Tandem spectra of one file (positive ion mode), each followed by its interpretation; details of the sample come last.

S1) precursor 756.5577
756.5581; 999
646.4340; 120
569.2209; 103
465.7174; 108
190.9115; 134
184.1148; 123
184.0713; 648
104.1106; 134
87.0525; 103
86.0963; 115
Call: Tentative composition C42H79NO8P+. This scan alone may not settle the call. It comes off at 614 s.

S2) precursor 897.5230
551.1809; 130
452.3114; 170 C26H44O6+•
432.2794; 160
338.2756; 370
337.2732; 999 C21H37O3+
263.2367; 143 C18H31O+
245.2194; 204
187.0369; 202 C4H12O6P+
170.0235; 119
169.0250; 853 C4H10O5P+
Call: Tentative composition C44H83O14P2+. Another ion of the same compound would help confirm this. It comes off at 438 s.

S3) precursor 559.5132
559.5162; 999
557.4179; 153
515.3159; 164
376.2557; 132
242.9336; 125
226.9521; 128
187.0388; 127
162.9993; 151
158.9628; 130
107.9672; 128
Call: Tentative composition C34H68N2NaO2+. Another ion of the same compound would help confirm this. Some main peaks are unassigned, so the spectrum may be mixed. It comes off at 673 s.

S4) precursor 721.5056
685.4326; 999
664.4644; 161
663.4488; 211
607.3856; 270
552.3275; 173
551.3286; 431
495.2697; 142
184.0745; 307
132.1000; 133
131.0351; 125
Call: Tentative composition C44H70N2O4P+. Another ion of the same compound would help confirm this. It comes off at 584 s.

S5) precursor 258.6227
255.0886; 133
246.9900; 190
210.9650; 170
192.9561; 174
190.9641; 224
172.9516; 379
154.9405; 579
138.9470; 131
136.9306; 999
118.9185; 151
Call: Reads as inorganic or metal-containing ion. It comes off at 387 s.

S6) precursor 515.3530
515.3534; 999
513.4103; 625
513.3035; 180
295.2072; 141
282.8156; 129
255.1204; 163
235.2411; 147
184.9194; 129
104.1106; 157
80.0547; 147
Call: Unassigned. It comes off at 610 s.

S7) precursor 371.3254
324.3145; 79
269.2645; 185
268.2635; 999 C17H34NO+ (C4H9NO2 lost)
219.9165; 86
193.1897; 112
181.2346; 89
154.9290; 78
150.0078; 86
97.1051; 85
85.1068; 82
Call: Ion formula C21H43N2O3+; adduct and structure open. This scan alone may not settle the call. It comes off at 366 s.

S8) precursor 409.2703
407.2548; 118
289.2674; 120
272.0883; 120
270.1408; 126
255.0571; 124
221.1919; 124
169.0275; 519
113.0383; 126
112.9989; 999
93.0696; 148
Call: Low-mass fragments fit 113.0383 C9H5+, 93.0696 C7H9+. It comes off at 489 s.

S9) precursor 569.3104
490.3607; 119
489.3483; 408
472.4056; 101
472.3468; 304
471.3459; 999 C28H48NaO4+ (H2O4S lost)
454.3367; 283
453.3350; 612 C25H50NaO3S+ (C3O5 lost)
447.0366; 86
279.9741; 80
223.0579; 76
Call: Ion C28H50NaO8S+, likely [M+Na]+ of C28H50O8S; structure open. Class: Steroids and steroid derivatives. It comes off at 331 s.

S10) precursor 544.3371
544.3297; 190
486.2700; 223
485.2619; 605 C23H43NaO7P+ (C3H9N lost)
341.2994; 159
339.2928; 239 C24H37N+•
185.0743; 261
184.0737; 999
125.0012; 198
105.0865; 123
104.1079; 284 C5H14NO+
Call: Tentative composition C26H52NNaO7P+. Class: Glycerophospholipids. It comes off at 427 s.

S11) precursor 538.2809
520.2673; 197 C26H43NNaO6S+ (H2O lost)
502.2623; 435
484.2469; 255
413.2623; 281
377.2438; 178
255.1712; 167 C16H24NaO+
211.1472; 175 C16H19+
148.0041; 999 C2H7NNaO3S+
136.0752; 189 C8H10NO+
126.0249; 221
Call: Tentatively Taurocholic acid, CC(CCC(=O)NCCS(=O)(=O)O)C1CCC2C3C(O)CC4CC(O)CCC4(C)C3CC(O)C12C or a related isomer (C26H45NO7S, [M+Na]+). Class: Steroids and steroid derivatives. It comes off at 291 s.

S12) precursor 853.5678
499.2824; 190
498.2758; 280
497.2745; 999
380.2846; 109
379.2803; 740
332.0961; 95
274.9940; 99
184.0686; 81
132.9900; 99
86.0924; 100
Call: Tentative composition C46H82N2O10P+. Another ion of the same compound would help confirm this. It comes off at 521 s.

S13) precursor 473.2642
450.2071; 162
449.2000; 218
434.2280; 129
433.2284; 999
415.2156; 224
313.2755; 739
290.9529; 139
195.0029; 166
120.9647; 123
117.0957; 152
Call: No confident match or formula. It comes off at 405 s.

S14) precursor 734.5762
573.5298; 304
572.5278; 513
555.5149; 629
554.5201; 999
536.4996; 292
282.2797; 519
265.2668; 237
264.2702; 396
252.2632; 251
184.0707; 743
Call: No annotation. It comes off at 615 s.

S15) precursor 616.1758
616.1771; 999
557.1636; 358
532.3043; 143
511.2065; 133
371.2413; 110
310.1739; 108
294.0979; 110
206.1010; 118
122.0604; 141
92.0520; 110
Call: Low-mass fragments fit 122.0604 C7H8NO+. It comes off at 395 s.

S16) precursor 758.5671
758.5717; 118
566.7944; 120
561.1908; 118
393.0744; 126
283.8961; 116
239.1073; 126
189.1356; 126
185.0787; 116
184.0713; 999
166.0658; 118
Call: Ion formula C42H81NO8P+; adduct and structure open. It comes off at 806 s.

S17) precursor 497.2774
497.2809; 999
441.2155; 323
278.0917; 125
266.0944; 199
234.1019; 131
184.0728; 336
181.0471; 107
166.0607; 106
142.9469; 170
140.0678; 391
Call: Losses from the precursor: C4H8 to 441.2155. It comes off at 519 s.

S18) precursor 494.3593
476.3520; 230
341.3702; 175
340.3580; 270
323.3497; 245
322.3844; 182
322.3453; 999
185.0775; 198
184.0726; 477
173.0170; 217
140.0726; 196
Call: Tentative composition C25H53NO6P+. It comes off at 504 s.

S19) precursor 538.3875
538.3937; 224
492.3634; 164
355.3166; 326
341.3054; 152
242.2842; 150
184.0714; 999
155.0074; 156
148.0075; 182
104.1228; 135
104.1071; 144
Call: Tentative composition C27H57NO7P+. This scan alone may not settle the call. It comes off at 462 s.

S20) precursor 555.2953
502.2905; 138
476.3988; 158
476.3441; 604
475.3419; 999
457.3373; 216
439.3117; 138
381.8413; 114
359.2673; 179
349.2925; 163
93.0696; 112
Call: Ion C27H48NaO8S+, likely [M+Na]+ of C27H48O8S; structure open. It comes off at 316 s.

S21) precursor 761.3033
477.1724; 154
476.1738; 330
475.1736; 364
413.7309; 132
411.2278; 132 C24H31N2O4+
300.1400; 236
299.1375; 999 C17H19N2O3+
274.1153; 152 C11H18N2O6+•
172.9710; 138
86.0945; 140
Call: Tentative composition C39H45N4O12+. It comes off at 351 s.
Possible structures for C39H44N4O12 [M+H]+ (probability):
- Bilirubin glucuronide, C=CC1=C(C)C(=Cc2[nH]c(Cc3[nH]c(C=C4NC(=O)C(C)=C4C=C)c(C)c3CCC(=O)O)c(CCC(=O)OC3OC(C(=O)O)C(O)C(O)C3O)c2C)NC1=O: 21%
- mono(glucosyluronic acid)bilirubin, C=CC1=C(C)C(=Cc2[nH]c(Cc3[nH]c(C=C4NC(=O)C(C)=C4C=C)c(C)c3CCC(=O)OC3OC(C(=O)O)C(O)C(O)C3O)c(CCC(=O)O)c2C)NC1=O: 10%
- C=CC1=C(C)C(=Cc2[nH]c(Cc3[nH]c(C=C4NC(=O)C(C)=C4C=C)c(C)c3CCC(=O)O)c(CCC(=O)OC3C(O)OC(C(=O)O)C(O)C3O)c2C)NC1=O: 4%
- C=CC1=C(C)C(=CC2=NC(Cc3[nH]c(C=C4NC(=O)C(C)=C4C=C)c(C)c3CCC(=O)OC3OC(C(=O)O)C(O)C(O)C3O)C(CCC(=O)O)=C2C)NC1=O: 4%
- C=CC1=C(C)C(=Cc2[nH]c(Cc3[nH]c(C=C4NC(=O)C(C)=C4C=C)c(C)c3CCC(=O)OC3C(O)C(O)OC(C(=O)O)C3O)c(CCC(=O)O)c2C)NC1=O: 3%
- not listed: 58%

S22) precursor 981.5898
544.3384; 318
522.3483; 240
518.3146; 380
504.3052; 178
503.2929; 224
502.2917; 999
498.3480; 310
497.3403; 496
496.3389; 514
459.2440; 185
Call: Tentatively the lipid LPE 18:1 (C23H46NO7P, [2M+Na]+). Another ion of the same compound would help confirm this. It comes off at 416 s.

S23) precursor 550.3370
496.7706; 156
475.3297; 208
418.3459; 165
417.3343; 273
400.3202; 254 C26H42NO2+ (CH10O6S lost)
399.3272; 999 C24H47O2S+ (C3H5NO6 lost)
381.3177; 401 C24H45OS+ (C3H7NO7 lost)
135.0892; 147
117.1023; 154
84.0847; 145
Call: Tentative composition C27H52NO8S+. This scan alone may not settle the call. It comes off at 316 s.

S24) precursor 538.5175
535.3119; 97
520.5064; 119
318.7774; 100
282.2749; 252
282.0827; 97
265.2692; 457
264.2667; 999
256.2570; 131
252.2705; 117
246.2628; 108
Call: Ion formula C34H68NO3+; adduct and structure open. It comes off at 762 s.

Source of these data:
Organism: Mus musculus
Acquired on: maXis
Sex: female
Health: healthy
Genotype: germ free
Method: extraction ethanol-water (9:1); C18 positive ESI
Extract: ethanol-water (9:1)
Title: 3D Germ Free and Specific Pathogen Free Mice
Keywords: mouse
